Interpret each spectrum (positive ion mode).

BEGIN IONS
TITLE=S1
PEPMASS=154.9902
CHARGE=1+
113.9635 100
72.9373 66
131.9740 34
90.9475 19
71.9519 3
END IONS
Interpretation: Reads as inorganic or metal-containing ion. tR 144 s.

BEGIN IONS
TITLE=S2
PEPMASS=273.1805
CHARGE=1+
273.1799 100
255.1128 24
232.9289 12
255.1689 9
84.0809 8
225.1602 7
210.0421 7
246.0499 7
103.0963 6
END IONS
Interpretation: Tentative composition C13H25N2O4+. A better scan would help confirm this. tR 147 s.

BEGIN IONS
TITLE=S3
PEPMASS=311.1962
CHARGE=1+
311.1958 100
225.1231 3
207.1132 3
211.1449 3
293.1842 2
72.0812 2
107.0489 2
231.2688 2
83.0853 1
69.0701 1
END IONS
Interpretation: Tentative composition C16H27N2O4+. tR 148 s.
Peak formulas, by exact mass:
69.0701 C5H9+
72.0812 C4H10N+
83.0853 C6H11+
107.0489 C7H7O+
207.1132 C11H15N2O2+
225.1231 C11H17N2O3+ (loss of C5H10O)
311.1958 C16H27N2O4+ precursor
Chance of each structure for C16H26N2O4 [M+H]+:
2,5-bis(5-hydroxypentylamino)cyclohexa-2,5-diene-1,4-dione, O=C1C=C(NCCCCCO)C(=O)C=C1NCCCCCO, p=0.24
not listed, p=0.76

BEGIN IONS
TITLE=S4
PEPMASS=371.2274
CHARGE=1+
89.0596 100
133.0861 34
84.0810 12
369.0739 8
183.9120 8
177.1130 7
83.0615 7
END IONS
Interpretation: Fragments with one fitting formula: 133.0861 C6H13O3+, 89.0596 C4H9O2+, 84.0810 C5H10N+. tR 149 s.

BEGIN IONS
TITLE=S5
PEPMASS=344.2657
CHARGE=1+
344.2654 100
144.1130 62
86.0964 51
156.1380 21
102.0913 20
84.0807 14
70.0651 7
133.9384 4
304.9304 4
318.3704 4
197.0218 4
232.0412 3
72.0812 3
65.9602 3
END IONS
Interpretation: Fragments with one fitting formula: 156.1380 C9H18NO+, 144.1130 C6H14N3O+, 102.0913 C5H12NO+, 86.0964 C5H12N+, 84.0807 C5H10N+, 70.0651 C4H8N+. tR 150 s.

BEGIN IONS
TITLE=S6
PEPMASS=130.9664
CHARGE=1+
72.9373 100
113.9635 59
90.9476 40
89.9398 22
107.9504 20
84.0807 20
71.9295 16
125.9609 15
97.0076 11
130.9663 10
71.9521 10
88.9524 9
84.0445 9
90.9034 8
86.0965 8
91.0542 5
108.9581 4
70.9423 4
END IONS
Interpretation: Reads as inorganic or metal-containing ion. tR 150 s.

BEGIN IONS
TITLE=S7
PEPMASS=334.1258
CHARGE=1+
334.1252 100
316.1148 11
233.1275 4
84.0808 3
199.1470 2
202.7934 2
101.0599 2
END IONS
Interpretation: Tentative composition C15H21NNaO6+. A better scan would help confirm this. tR 153 s.
Peak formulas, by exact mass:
84.0808 C5H10N+
101.0599 C5H9O2+
316.1148 C15H19NNaO5+ (loss of H2O)
334.1252 C15H21NNaO6+ precursor

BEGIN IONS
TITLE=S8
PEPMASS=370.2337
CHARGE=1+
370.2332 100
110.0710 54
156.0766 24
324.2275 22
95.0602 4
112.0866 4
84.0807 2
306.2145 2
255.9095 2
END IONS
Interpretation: Tentative composition C18H32N3O5+. tR 154 s.
Peak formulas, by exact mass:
84.0807 C5H10N+
95.0602 C5H7N2+
110.0710 C5H8N3+
112.0866 C5H10N3+
156.0766 C6H10N3O2+
324.2275 C17H30N3O3+ (loss of CH2O2)
370.2332 C18H32N3O5+ precursor

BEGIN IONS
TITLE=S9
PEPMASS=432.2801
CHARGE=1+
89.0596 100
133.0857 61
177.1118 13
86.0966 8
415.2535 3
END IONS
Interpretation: [M+NH4]+ of C18H38O10, probably Nonaethylene glycol, OCCOCCOCCOCCOCCOCCOCCOCCOCCO. Likely class: Organooxygen compounds. tR 157 s.
Peak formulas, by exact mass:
89.0596 C4H9O2+
133.0857 C6H13O3+
177.1118 C8H17O4+
Chance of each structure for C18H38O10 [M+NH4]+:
Nonaethylene glycol, OCCOCCOCCOCCOCCOCCOCCOCCOCCO, p=0.87
not listed, p=0.13

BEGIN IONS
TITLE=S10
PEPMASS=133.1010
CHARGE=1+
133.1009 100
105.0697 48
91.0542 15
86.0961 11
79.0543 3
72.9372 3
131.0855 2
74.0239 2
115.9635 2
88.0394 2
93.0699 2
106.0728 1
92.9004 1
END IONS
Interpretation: Mass differences fit C2H4 to 105.0697, C3H6 to 91.0542. Fragments with one fitting formula: 105.0697 C8H9+, 91.0542 C7H7+, 79.0543 C6H7+. tR 158 s.

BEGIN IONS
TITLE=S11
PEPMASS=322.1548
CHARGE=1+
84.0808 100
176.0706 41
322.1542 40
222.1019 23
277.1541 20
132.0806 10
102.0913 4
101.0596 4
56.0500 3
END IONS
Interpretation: Tentative formulas, best first: C19H20N3O2+, score 0.77. The first would be C19H19N3O2 as [M+H]+. Assuming C19H20N3O2+: assigned ions: 222.1019 C14H12N3+, 176.0706 C10H10NO2+, 132.0806 C9H10N+, 102.0913 C5H12NO+, 84.0808 C5H10N+. tR 159 s.

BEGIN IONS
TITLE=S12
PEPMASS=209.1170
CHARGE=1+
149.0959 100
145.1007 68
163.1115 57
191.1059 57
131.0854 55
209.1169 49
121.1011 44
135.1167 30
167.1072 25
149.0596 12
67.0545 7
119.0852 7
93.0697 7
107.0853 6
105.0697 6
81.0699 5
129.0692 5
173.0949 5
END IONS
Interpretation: Tentatively 12-hydroxyjasmonic acid, O=C(O)CC1CCC(=O)C1CC=CCCO or a related isomer (C12H18O4, [M+H-H2O]+). tR 160 s.
Peak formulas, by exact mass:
67.0545 C5H7+
81.0699 C6H9+
93.0697 C7H9+
105.0697 C8H9+
107.0853 C8H11+
119.0852 C9H11+ (loss of C3H6O3)
121.1011 C9H13+ (loss of C3H4O3)
129.0692 C10H9+ (loss of C2H8O3)
131.0854 C10H11+ (loss of C2H6O3)
135.1167 C10H15+ (loss of C2H2O3)
145.1007 C11H13+ (loss of CH2O2 + H2O)
149.0596 C9H9O2+ (loss of C3H8O)
149.0959 C10H13O+ (loss of C2H4O2)
163.1115 C11H15O+ (loss of CH2O2)
167.1072 C10H15O2+ (loss of C2H2O)
173.0949 C12H13O+ (loss of 2 H2O)
191.1059 C12H15O2+ (loss of H2O)
209.1169 C12H17O3+ precursor
Chance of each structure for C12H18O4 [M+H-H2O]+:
12-hydroxyjasmonic acid, O=C(O)CC1CCC(=O)C1CC=CCCO, p=0.22
4'-hydroxyjasmonic acid, CC(O)C=CCC1C(=O)CCC1CC(=O)O, p=0.06
not listed, p=0.72

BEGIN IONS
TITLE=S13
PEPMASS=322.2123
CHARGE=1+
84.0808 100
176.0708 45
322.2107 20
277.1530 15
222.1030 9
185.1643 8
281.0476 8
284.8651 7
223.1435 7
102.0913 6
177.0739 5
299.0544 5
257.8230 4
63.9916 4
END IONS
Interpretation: Tentative formulas, best first: C17H28N3O3+, score 0.53. The first would be C17H27N3O3 as [M+H]+. Assuming C17H28N3O3+: main product ions: 223.1435 C12H19N2O2+, 185.1643 C10H21N2O+, 176.0708 C10H10NO2+, 102.0913 C5H12NO+, 84.0808 C5H10N+. tR 161 s.

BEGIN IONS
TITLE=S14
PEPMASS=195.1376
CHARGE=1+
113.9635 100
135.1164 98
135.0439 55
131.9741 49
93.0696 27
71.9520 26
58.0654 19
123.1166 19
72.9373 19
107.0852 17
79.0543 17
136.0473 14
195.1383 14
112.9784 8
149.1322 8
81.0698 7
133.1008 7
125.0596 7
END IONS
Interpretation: C12H19O2+; most likely C12H18O2 as [M+H]+. No structure assigned. tR 161 s.

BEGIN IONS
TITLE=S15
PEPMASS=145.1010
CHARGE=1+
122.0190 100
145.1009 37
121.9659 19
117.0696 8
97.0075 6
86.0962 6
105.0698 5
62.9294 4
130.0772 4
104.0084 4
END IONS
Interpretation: The ion is C11H13+. A better scan would help confirm this. Some main peaks are unassigned, so the spectrum may be mixed. tR 162 s.

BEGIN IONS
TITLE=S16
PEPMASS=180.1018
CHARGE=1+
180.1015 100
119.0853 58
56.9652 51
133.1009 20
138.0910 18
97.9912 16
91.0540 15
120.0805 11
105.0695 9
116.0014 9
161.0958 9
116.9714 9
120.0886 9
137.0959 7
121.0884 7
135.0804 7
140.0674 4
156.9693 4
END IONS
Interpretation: C10H14NO2+; most likely C10H13NO2 as [M+H]+. No structure assigned. tR 163 s.

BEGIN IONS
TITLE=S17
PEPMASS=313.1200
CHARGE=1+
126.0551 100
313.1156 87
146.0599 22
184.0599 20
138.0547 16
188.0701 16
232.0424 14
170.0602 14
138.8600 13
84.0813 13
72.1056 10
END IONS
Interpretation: Fragments with one fitting formula: 138.0547 C7H8NO2+, 126.0551 C6H8NO2+. tR 165 s.

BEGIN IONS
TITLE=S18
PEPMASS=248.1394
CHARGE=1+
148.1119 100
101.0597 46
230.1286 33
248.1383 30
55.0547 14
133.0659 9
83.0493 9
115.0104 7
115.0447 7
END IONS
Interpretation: Tentative composition C13H18N3O2+. A better scan would help confirm this. tR 168 s.
Peak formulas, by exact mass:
55.0547 C4H7+
83.0493 C5H7O+
101.0597 C5H9O2+
148.1119 C10H14N+
230.1286 C13H16N3O+ (loss of H2O)
248.1383 C13H18N3O2+ precursor
Chance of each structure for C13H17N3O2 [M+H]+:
OC12ONC(c3ccccn3)C1N1CCC2CC1, p=0.18
Cc1[nH]nc2[nH]c(=O)cc(C3CCC(O)CC3)c12, p=0.07
not listed, p=0.75

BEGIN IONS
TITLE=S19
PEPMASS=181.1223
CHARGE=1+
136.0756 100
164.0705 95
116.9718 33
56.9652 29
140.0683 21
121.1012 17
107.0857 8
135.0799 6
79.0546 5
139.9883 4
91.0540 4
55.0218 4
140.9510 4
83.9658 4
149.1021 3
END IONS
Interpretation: Tentative composition C11H17O2+. A better scan would help confirm this. Some main peaks are unassigned, so the spectrum may be mixed. tR 169 s.

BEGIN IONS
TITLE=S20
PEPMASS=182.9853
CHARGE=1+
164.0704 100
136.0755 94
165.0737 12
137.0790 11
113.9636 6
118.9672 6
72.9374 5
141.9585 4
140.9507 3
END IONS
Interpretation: Reads as inorganic or metal-containing ion. A better scan would help confirm this. tR 170 s.

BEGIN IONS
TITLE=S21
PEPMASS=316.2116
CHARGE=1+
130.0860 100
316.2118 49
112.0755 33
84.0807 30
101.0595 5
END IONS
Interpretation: C16H30NO5+; most likely C16H29NO5 as [M+H]+. No structure assigned. tR 171 s.
Peak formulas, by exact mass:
84.0807 C5H10N+
101.0595 C5H9O2+
112.0755 C6H10NO+
130.0860 C6H12NO2+
316.2118 C16H30NO5+ precursor

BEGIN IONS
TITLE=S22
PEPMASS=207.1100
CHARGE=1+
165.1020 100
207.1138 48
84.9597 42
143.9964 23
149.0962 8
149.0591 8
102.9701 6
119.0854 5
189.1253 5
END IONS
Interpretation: C11H15N2O2+; most likely C11H14N2O2 as [M+H]+. No structure assigned. tR 172 s.
Peak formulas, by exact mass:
119.0854 C9H11+ (loss of C2H4N2O2)
149.0591 C9H9O2+ (loss of C2H6N2)
149.0962 C10H13O+ (loss of CH2N2O)
165.1020 C9H13N2O+ (loss of C2H2O)
207.1138 C11H15N2O2+ precursor

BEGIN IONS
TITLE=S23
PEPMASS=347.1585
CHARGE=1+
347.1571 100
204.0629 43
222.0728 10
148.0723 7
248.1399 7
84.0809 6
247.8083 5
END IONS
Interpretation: Tentative composition C16H24N2NaO5+. tR 173 s.
Peak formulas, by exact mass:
84.0809 C5H10N+
148.0723 C7H11NNaO+
204.0629 C9H11NNaO3+
222.0728 C9H13NNaO4+
248.1399 C15H20O3+•
347.1571 C16H24N2NaO5+ precursor

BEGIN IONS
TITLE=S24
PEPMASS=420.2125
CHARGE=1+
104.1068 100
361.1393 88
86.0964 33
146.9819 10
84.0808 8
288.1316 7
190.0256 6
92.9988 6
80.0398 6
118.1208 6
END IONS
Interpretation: A weak lead: LPC 9:0, C17H36NO7P, [M+Na]+. tR 177 s.
Peak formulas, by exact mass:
84.0808 C5H10N+
86.0964 C5H12N+
104.1068 C5H14NO+
146.9819 C2H5NaO4P+
361.1393 C14H27NaO7P+ (loss of C3H9N)

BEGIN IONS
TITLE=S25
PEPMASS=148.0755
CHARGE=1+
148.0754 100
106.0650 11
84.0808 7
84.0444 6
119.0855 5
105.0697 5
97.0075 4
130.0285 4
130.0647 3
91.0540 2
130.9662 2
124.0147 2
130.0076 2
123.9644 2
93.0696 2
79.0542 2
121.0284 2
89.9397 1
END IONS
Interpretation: The ion is C9H10NO+. tR 180 s.

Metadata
Organism or sample type: Rattus
Mass spectrometer: Q Exactive
Preparation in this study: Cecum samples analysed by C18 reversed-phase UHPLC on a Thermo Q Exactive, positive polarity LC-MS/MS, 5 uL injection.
Material: cecum
Method: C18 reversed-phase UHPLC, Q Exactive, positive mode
Dataset: SEED - Rat Cecum
Keywords: SEED, CMI, rat, cecum
Accession: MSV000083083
